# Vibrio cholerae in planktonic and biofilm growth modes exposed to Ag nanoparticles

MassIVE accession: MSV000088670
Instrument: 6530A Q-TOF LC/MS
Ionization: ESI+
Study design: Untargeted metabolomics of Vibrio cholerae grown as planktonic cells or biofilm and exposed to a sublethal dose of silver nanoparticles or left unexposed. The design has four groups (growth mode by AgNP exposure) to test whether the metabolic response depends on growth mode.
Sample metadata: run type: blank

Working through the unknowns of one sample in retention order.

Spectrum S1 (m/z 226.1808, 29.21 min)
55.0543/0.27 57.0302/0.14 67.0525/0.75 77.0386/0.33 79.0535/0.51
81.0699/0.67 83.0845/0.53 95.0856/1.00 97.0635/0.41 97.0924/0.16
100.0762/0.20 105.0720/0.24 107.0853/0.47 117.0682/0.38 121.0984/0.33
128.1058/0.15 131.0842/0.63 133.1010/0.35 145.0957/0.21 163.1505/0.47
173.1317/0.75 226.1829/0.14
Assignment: Fragment formulas: 173.1317 C13H17+, 95.0856 C7H11+, 81.0699 C6H9+. Ion C13H24NO2+, likely [M+H]+ of C13H23NO2; structure open.

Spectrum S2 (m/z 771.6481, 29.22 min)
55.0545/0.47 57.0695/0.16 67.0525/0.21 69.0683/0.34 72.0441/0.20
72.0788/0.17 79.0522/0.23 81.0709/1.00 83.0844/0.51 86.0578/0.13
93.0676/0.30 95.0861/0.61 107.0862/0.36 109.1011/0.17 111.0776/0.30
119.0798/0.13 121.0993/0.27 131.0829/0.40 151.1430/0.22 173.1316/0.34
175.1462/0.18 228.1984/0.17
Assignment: Tentatively the lipid HexCer 38:2;O2 (C44H83NO8, [M+NH4]+). This scan alone may not settle the call.

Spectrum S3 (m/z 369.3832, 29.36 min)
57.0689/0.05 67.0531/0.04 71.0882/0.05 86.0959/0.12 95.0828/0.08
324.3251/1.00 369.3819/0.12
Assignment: Neutral losses: C2H7N to 324.3251. Main product ions: 324.3251 C21H42NO+, 86.0959 C5H12N+, 57.0689 C4H9+. Tentatively Stearamidopropyl dimethylamine, CCCCCCCCCCCCCCCCCC(=O)NCCCN(C)C or a related isomer (C23H48N2O, [M+H]+). Class: Fatty Acyls.
Chance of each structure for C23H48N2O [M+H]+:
Stearamidopropyl dimethylamine, CCCCCCCCCCCCCCCCCC(=O)NCCCN(C)C 0.47
not listed 0.53

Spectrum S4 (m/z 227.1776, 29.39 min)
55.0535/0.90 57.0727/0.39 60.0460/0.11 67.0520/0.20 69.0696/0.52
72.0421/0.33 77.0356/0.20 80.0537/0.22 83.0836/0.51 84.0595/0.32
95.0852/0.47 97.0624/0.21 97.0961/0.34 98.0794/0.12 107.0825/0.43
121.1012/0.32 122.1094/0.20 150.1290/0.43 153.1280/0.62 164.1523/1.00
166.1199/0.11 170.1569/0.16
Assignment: Small ions: 153.1280 C10H17O+, 121.1012 C9H13+, 95.0852 C7H11+, 69.0696 C5H9+, 55.0535 C4H7+.

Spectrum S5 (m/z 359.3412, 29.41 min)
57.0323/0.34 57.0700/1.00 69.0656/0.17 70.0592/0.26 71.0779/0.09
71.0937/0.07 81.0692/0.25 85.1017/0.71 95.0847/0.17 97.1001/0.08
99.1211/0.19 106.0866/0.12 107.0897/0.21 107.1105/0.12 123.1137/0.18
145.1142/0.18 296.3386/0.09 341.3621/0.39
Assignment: Small ions: 106.0866 C4H12NO2+, 85.1017 C6H13+, 81.0692 C6H9+, 57.0700 C4H9+, 57.0323 C3H5O+.

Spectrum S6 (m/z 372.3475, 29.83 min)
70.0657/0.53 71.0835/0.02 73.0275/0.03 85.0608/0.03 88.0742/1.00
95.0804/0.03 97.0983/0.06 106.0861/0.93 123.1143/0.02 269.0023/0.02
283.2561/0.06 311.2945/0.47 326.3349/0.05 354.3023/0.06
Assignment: Ion C22H46NO3+, likely [M+H]+ of C22H45NO3; structure open. Class: Fatty Acyls. This scan alone may not settle the call.
Chance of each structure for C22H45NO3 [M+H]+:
2-(2-hydroxyethylamino)ethyl octadecanoate, CCCCCCCCCCCCCCCCCC(=O)OCCNCCO 0.16
N,N-bis(2-hydroxyethyl)octadecanamide, CCCCCCCCCCCCCCCCCC(=O)N(CCO)CCO 0.13
not listed 0.71

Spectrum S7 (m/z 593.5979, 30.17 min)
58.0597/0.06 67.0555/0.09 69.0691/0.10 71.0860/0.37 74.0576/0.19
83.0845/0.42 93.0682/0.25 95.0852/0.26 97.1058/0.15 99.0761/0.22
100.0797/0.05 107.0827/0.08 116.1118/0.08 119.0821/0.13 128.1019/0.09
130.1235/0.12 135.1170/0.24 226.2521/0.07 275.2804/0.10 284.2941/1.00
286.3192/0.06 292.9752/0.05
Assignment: Small ions: 135.1170 C10H15+, 130.1235 C7H16NO+, 95.0852 C7H11+, 83.0845 C6H11+, 71.0860 C5H11+. Formula candidates: C38H77N2O2+ 0.40.

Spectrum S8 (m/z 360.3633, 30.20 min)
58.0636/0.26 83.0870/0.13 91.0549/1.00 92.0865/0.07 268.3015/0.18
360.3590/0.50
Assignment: Small ions: 91.0549 C7H7+. Formula candidates: C25H46N+ 0.47.

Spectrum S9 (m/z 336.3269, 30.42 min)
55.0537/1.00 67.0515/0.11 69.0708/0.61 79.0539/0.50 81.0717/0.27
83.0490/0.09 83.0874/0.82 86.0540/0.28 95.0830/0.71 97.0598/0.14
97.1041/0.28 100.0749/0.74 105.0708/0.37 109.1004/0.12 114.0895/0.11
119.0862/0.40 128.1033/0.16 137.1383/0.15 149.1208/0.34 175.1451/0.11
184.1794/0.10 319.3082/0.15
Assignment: Peaks explained: 100.0749 C5H10NO+, 79.0539 C6H7+, 69.0708 C5H9+, 55.0537 C4H7+. Ion formula probably C22H42NO+.

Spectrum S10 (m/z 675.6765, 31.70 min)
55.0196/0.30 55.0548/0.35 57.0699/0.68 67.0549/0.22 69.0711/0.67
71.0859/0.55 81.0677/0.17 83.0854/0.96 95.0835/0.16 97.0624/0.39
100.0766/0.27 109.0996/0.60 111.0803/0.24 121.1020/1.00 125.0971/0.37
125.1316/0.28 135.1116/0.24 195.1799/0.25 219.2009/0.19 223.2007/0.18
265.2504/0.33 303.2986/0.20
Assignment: Ion formula C44H87N2O2+; adduct and structure open. This scan alone may not settle the call.

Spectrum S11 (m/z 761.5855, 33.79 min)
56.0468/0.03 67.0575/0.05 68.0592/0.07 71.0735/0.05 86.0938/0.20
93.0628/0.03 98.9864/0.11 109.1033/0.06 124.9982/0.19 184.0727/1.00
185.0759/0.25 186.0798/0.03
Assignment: Probably PC 34:1, C42H82NO8P, as [M+H]+. What was isolated is the M+1 isotope of that ion.

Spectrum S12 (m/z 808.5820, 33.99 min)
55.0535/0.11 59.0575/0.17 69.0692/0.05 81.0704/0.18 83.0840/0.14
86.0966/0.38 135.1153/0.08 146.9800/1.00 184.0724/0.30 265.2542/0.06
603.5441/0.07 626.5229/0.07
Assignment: Ion formula probably C44H84NNaO8P+.
